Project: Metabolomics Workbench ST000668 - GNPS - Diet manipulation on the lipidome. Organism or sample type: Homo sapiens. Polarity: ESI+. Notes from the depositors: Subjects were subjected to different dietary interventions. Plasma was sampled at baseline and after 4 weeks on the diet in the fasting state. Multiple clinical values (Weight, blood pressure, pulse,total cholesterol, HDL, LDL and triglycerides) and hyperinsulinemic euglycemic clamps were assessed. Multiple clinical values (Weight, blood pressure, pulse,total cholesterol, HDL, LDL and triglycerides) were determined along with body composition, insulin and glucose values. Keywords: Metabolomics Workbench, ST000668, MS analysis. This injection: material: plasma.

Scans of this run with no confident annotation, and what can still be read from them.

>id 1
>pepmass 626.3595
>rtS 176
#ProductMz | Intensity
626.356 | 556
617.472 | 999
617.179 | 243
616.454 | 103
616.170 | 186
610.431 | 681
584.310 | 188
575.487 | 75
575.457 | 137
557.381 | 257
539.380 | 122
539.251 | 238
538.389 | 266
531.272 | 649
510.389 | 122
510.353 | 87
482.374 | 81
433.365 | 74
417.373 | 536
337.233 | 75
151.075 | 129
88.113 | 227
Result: Neutral losses: C3H6 to 584.310. Small ions: 88.113 C5H14N+.

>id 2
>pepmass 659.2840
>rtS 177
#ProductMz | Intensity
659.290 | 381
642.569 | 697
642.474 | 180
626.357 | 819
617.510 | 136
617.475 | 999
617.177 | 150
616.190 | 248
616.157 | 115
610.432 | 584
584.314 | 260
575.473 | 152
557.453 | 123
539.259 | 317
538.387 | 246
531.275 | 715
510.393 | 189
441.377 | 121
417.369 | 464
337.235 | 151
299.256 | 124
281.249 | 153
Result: Tentative composition C33H50NaO8P2+. Another ion of the same compound would help confirm this. Some main peaks are unassigned, so the spectrum may be mixed.

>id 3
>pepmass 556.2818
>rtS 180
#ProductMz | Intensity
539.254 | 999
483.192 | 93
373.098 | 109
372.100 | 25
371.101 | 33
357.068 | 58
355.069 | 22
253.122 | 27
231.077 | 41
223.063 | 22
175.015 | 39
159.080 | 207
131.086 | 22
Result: Neutral losses: NH3 to 539.254. Ranked ion formulas (unconfirmed): C30H42N3O5S+ 0.14.

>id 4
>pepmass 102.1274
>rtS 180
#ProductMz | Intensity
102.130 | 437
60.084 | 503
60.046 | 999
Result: Tentative composition C6H16N+. Some main peaks are unassigned, so the spectrum may be mixed.

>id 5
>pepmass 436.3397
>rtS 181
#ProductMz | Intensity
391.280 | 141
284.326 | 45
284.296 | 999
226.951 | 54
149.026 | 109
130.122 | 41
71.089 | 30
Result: Ion formula C26H46NO4+; adduct and structure open. Likely class: Benzene and substituted derivatives. A better scan would help confirm this. Estimated probability 0.95.
Assigned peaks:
391.280 = C24H39O4+ loss of C2H7N
284.296 = C18H38NO+ loss of C8H8O3

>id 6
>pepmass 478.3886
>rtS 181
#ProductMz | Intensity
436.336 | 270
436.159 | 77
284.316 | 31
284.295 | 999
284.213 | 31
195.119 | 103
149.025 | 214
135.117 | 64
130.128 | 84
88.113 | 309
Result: Tentative composition C29H52NO4+. Estimated probability 0.65.
Assigned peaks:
284.295 = C18H38NO+ loss of C11H14O3
135.117 = C10H15+

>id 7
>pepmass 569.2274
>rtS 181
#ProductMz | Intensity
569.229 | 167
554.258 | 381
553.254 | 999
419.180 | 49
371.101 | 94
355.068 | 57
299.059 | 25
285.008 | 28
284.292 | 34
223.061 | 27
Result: Tentative composition C33H38KO6+. Another ion of the same compound would help confirm this. Some main peaks are unassigned, so the spectrum may be mixed.

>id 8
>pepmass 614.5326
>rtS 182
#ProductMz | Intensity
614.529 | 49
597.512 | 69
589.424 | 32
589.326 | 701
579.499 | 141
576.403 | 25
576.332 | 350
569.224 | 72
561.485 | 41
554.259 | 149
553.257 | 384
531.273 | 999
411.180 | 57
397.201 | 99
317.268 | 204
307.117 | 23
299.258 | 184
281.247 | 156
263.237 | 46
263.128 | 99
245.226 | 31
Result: Tentative composition C36H72NO6+. Some main peaks are unassigned, so the spectrum may be mixed.

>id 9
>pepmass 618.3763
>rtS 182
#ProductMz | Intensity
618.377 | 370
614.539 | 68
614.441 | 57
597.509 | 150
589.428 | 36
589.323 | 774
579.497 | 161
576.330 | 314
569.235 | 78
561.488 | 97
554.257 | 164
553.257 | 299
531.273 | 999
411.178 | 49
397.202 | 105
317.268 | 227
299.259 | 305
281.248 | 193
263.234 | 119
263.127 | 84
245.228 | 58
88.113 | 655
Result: Neutral losses: C3H6 to 576.330. Small ions: 88.113 C5H14N+.

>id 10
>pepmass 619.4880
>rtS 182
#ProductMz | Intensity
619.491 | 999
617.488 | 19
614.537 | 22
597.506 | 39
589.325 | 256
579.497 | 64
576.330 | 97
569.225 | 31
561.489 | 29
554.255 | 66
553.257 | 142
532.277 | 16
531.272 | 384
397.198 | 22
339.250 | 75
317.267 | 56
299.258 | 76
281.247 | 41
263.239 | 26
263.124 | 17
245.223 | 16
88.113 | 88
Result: Tentative composition C36H68NaO6+. Another ion of the same compound would help confirm this.

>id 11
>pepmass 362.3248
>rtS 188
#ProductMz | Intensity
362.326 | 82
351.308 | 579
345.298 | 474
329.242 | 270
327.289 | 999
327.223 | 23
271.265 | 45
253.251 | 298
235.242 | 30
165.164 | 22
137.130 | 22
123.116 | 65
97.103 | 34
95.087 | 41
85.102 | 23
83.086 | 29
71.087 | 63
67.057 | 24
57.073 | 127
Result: Probably MG 17:0, C20H40O4, as [M+NH4]+. Estimated probability 0.80.
Assigned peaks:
362.326 = C20H44NO4+ (precursor)
345.298 = C20H41O4+ loss of NH3
327.289 = C20H39O3+ loss of H2O + NH3
271.265 = C17H35O2+ loss of C3H9NO2
253.251 = C17H33O+ loss of C3H11NO3
123.116 = C9H15+

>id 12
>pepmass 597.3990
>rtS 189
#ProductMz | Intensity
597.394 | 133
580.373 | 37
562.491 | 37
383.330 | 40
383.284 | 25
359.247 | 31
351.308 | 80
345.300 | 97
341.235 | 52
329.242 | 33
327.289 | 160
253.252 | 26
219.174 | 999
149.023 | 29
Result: [M+NH4]+ of C34H49N3O5; best candidate, uncertain: Cn1c(=O)n(Cc2cc(C(C)(C)C)c(O)c(C(C)(C)C)c2)c(=O)n(Cc2cc(C(C)(C)C)c(O)c(C(C)(C)C)c2)c1=O. Likely class: Benzene and substituted derivatives. Estimated probability 0.64.
Assigned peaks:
597.394 = C34H53N4O5+ (precursor)
351.308 = C20H39N4O+
327.289 = C20H39O3+
219.174 = C15H23O+
Chance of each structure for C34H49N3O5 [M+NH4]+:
Cn1c(=O)n(Cc2cc(C(C)(C)C)c(O)c(C(C)(C)C)c2)c(=O)n(Cc2cc(C(C)(C)C)c(O)c(C(C)(C)C)c2)c1=O, p=64%
other, p=36%

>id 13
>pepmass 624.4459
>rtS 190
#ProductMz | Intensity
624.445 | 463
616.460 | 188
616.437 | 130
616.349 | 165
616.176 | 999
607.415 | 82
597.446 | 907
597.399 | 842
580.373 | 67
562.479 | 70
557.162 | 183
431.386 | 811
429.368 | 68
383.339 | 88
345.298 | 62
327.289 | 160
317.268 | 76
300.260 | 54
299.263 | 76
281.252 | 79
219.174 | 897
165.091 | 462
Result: Ion formula C35H62NO8+; adduct and structure open. A better scan would help confirm this. Some main peaks are unassigned, so the spectrum may be mixed.

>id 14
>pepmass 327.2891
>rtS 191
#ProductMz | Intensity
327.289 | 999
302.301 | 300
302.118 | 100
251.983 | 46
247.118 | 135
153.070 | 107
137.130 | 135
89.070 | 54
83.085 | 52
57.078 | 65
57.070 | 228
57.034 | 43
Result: Tentative composition C20H39O3+. A better scan would help confirm this.

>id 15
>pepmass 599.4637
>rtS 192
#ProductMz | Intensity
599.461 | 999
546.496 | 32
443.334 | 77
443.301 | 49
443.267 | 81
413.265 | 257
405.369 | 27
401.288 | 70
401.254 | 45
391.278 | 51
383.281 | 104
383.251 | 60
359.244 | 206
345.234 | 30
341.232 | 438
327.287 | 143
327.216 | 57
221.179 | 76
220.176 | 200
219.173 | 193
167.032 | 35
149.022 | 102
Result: Ranked ion formulas (unconfirmed): C33H63N2O7+ 0.12.

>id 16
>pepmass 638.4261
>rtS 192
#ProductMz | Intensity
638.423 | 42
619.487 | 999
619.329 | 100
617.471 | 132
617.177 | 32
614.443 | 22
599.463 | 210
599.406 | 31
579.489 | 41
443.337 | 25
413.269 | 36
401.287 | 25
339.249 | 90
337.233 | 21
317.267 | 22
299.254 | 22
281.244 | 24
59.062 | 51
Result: Tentative composition C36H56N5O5+. Another ion of the same compound would help confirm this. Some main peaks are unassigned, so the spectrum may be mixed.

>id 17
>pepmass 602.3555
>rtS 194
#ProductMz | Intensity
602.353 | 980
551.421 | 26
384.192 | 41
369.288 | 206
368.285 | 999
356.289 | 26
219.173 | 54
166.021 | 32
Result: [M+Na]+ of C34H49N3O5; best candidate, uncertain: Cn1c(=O)n(Cc2cc(C(C)(C)C)c(O)c(C(C)(C)C)c2)c(=O)n(Cc2cc(C(C)(C)C)c(O)c(C(C)(C)C)c2)c1=O. Another ion of the same compound would help confirm this. Estimated probability 0.59.
Assigned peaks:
602.353 = C34H49N3NaO5+ (precursor)
368.285 = C18H39N3NaO3+

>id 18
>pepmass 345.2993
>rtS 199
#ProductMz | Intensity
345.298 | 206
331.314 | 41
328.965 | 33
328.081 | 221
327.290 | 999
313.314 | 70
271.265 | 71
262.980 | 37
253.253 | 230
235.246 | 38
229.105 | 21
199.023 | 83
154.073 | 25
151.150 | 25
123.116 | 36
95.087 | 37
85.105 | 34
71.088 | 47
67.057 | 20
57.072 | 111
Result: Tentatively the lipid MG 17:0 (C20H40O4, [M+H]+). A better scan would help confirm this. Estimated probability 0.69.
Assigned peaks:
345.298 = C20H41O4+ (precursor)
327.290 = C20H39O3+ loss of H2O
271.265 = C17H35O2+ loss of C3H6O2
253.253 = C17H33O+ loss of C3H8O3

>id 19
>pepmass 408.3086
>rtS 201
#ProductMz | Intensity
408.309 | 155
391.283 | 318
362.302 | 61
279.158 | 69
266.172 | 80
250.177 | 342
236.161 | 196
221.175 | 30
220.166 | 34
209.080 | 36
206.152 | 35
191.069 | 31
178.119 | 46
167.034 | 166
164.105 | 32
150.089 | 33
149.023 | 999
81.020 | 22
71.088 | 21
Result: C24H42NO4+; most likely C24H38O4 as [M+NH4]+. No structure assigned. Likely class: Benzene and substituted derivatives. Estimated probability 0.85.
Assigned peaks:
408.309 = C24H42NO4+ (precursor)
391.283 = C24H39O4+ loss of NH3
362.302 = C23H40NO2+ loss of CH2O2
279.158 = C16H23O4+ loss of C8H19N
167.034 = C8H7O4+
149.023 = C8H5O3+
Chance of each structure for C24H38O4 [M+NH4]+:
Bis(2-ethylhexyl) terephthalate, CCCCC(CC)COC(=O)c1ccc(C(=O)OCC(CC)CCCC)cc1, p=30%
bis(2-ethylhexyl) benzene-1,3-dicarboxylate, CCCCC(CC)COC(=O)c1cccc(C(=O)OCC(CC)CCCC)c1, p=9%
dioctyl benzene-1,4-dicarboxylate, CCCCCCCCOC(=O)c1ccc(C(=O)OCCCCCCCC)cc1, p=6%
bis(6-methylheptyl) benzene-1,3-dicarboxylate, CC(C)CCCCCOC(=O)c1cccc(C(=O)OCCCCCC(C)C)c1, p=4%
dioctyl benzene-1,3-dicarboxylate, CCCCCCCCOC(=O)c1cccc(C(=O)OCCCCCCCC)c1, p=4%
other, p=47%

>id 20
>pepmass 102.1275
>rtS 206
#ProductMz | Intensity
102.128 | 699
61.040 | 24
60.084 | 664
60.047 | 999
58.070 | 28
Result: Tentative composition C6H16N+. Some main peaks are unassigned, so the spectrum may be mixed.

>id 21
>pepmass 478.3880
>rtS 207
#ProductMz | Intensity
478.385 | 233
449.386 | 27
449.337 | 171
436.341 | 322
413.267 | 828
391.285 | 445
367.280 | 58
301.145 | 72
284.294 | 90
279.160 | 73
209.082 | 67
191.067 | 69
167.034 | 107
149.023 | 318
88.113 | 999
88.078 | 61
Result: Tentative composition C29H52NO4+. A better scan would help confirm this. Estimated probability 0.65.
Assigned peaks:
478.385 = C29H52NO4+ (precursor)
436.341 = C26H46NO4+ loss of C3H6
391.285 = C24H39O4+ loss of C5H13N
284.294 = C18H38NO+ loss of C11H14O3
279.160 = C16H23O4+ loss of C13H29N
209.082 = C11H13O4+
167.034 = C8H7O4+
149.023 = C8H5O3+
88.113 = C5H14N+

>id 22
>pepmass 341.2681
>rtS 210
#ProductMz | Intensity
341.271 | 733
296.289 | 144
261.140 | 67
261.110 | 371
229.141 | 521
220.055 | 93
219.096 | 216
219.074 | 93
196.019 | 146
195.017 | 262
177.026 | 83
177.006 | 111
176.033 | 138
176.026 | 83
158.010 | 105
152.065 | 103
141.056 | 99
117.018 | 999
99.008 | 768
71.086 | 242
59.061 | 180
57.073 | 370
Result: [M+H]+ of C20H36O4; best candidate, uncertain: Bis(2-ethylhexyl), CCCCC(CC)COC(=O)C=CC(=O)OCC(CC)CCCC.
